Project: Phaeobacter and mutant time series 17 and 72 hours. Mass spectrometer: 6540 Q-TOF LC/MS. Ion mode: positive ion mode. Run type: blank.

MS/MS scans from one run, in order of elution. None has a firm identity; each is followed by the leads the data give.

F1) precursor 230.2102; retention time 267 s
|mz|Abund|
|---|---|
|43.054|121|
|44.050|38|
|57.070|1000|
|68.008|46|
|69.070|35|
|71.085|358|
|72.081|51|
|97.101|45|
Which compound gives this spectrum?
Best ion formula, uncertain: C13H28NO2+. Estimated probability 0.73.
Annotated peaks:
97.101 = C7H13+
72.081 = C4H10N+
71.085 = C5H11+
57.070 = C4H9+
43.054 = C3H7+

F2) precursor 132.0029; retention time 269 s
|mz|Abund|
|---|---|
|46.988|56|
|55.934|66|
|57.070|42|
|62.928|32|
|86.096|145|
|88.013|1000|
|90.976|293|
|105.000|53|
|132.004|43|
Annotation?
Precursor loses CO2 to 88.013.

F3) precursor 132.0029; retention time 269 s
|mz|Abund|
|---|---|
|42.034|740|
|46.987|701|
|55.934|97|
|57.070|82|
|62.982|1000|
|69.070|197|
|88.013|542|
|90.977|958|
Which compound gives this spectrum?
Reads as inorganic or metal-containing ion. Estimated probability 0.80.

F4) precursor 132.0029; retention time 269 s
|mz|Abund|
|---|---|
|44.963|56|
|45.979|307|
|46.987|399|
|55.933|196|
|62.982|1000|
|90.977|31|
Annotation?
Reads as inorganic or metal-containing ion. Estimated probability 0.80.

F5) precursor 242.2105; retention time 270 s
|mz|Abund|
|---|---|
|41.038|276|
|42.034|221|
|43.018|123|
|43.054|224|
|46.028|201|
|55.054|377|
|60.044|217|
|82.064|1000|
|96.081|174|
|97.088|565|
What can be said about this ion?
C14H28NO2+; most likely C14H27NO2 as [M+H]+. No structure assigned. Estimated probability 0.84.
Annotated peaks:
96.081 = C6H10N+
82.064 = C5H8N+
60.044 = C2H6NO+
55.054 = C4H7+
46.028 = CH4NO+
43.054 = C3H7+
43.018 = C2H3O+
42.034 = C2H4N+
41.038 = C3H5+

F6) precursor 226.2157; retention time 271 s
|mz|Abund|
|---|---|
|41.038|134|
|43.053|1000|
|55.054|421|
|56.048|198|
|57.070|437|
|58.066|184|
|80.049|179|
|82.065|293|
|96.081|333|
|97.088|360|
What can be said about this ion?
C14H28NO+; most likely C14H27NO as [M+H]+. No structure assigned. Estimated probability 0.82.
Annotated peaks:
96.081 = C6H10N+
82.065 = C5H8N+
80.049 = C5H6N+
58.066 = C3H8N+
57.070 = C4H9+
55.054 = C4H7+
43.053 = C3H7+
41.038 = C3H5+

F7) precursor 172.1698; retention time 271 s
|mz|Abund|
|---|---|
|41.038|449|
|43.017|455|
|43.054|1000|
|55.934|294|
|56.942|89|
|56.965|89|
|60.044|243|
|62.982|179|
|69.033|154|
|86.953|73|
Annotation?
C10H22NO+; most likely C10H21NO as [M+H]+. No structure assigned. A better scan would help confirm this. Estimated probability 0.93.
Structure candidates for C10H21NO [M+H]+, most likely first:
0.30 N-octylacetamide, CCCCCCCCNC(C)=O
0.04 N-(6-methylheptyl)acetamide, CC(=O)NCCCCCC(C)C
0.66 something else
Annotated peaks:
69.033 = C4H5O+
60.044 = C2H6NO+
43.054 = C3H7+
43.017 = C2H3O+
41.038 = C3H5+

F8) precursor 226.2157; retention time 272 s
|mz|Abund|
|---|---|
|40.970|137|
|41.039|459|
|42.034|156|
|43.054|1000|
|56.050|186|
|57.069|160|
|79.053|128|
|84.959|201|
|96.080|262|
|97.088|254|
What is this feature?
C14H28NO+; most likely C14H27NO as [M+H]+. No structure assigned. Estimated probability 0.82.
Annotated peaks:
96.080 = C6H10N+
79.053 = C6H7+
57.069 = C4H9+
56.050 = C3H6N+
43.054 = C3H7+
42.034 = C2H4N+
41.039 = C3H5+
